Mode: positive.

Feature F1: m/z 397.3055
69.0704 Th / 165 C5H9+, 70.0657 Th / 276 C4H8N+, 72.0813 Th / 705 C4H10N+, 81.0704 Th / 338 C6H9+, 95.0858 Th / 443 C7H11+, 107.0858 Th / 297 C8H11+, 109.1012 Th / 362 C8H13+, 121.1012 Th / 237 C9H13+, 135.1168 Th / 234 C10H15+, 145.1014 Th / 230 C11H13+, 147.1165 Th / 179 C11H15+, 149.1325 Th / 210 C11H17+, 159.1169 Th / 284 C12H15+, 196.1337 Th / 300 C11H18NO2+, 198.1122 Th / 480 C10H16NO3+, 211.1479 Th / 164 C16H19+, 213.1597 Th / 430 C11H21N2O2+, 215.1394 Th / 200 C10H19N2O3+, 253.1947 Th / 171 C19H25+, 255.1739 Th / 172, 269.1896 Th / 172 C19H25O+, 335.2562 Th / 158, 344.2581 Th / 376 C22H34NO2+, 361.2854 Th / 472 C22H37N2O2+, 362.2697 Th / 156 C22H36NO3+, 379.2460 Th / 260, 379.2969 Th / 866, 397.3081 Th / 999 precursor
Call: Tentative composition C22H41N2O4+. tR 670 s.
Chance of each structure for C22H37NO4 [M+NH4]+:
- C=C1CCC2C(CNOC(C)=O)C(C3(C)CCC(O)CC3CO)CCC12C, p=0.14
- not listed, p=0.86

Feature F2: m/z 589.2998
299.1382 Th / 53 C17H19N2O3+, 301.1538 Th / 40 C17H21N2O3+, 346.1900 Th / 70, 348.2061 Th / 239 C22H26N3O+, 392.1959 Th / 133 C23H26N3O3+, 405.2040 Th / 68, 406.2113 Th / 149 C24H28N3O3+, 421.2350 Th / 231 C25H31N3O3+•, 447.2144 Th / 84, 464.2172 Th / 999 C26H30N3O5+, 465.2245 Th / 416 C26H31N3O5+•, 466.2321 Th / 100 C26H32N3O5+, 589.3008 Th / 43 precursor
Call: Ion C33H41N4O6+, likely [M+H]+ of C33H40N4O6; structure open. tR 669 s.
Chance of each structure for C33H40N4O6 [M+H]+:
- CC=C1C(=CC2=NC(=Cc3[nH]c(CC4NC(=O)C(CC)=C4C)c(C)c3CCC(=O)O)C(CCC(=O)O)=C2C)NC(=O)C1C (in silico), p=0.13
- not listed, p=0.87

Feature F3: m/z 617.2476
72.0813 Th / 153 C4H10N+, 137.0595 Th / 423 C8H9O2+, 169.0967 Th / 111 C8H13N2O2+, 179.0704 Th / 32, 201.0542 Th / 538 C12H9O3+, 250.1426 Th / 31, 256.0596 Th / 501 C14H10NO4+, 297.1228 Th / 54 C17H17N2O3+, 298.1067 Th / 999 C17H16NO4+, 315.1331 Th / 801 C17H19N2O4+, 323.0904 Th / 194 C19H15O5+, 394.1641 Th / 32, 421.1744 Th / 39, 422.1588 Th / 528 C24H24NO6+, 439.1853 Th / 731 C24H27N2O6+
Call: Ion C34H37N2O9+, likely [M+H]+ of C34H36N2O9; structure open. tR 669 s.

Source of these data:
Species: Mus musculus
Sample: treatment: high-fat diet
Dataset: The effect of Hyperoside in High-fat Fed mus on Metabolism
Keywords: hyperin, intestinal flora, transcriptomics, metabolomics
